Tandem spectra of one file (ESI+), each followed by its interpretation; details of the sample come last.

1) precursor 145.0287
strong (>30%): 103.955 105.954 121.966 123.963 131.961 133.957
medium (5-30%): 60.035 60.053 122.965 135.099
Likely inorganic or metal-containing ion. RT 11.0 min.

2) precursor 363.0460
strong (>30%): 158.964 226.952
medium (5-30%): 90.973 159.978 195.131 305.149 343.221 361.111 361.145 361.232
Likely inorganic or metal-containing ion. RT 12.4 min.

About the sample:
Organism: Cyanobacteria
Acquired on: maXis
Preparation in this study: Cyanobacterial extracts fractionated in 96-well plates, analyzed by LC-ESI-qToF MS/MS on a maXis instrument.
Method: LC-ESI-qToF MS/MS, maXis
Data set: Cyanobacteria
Accession: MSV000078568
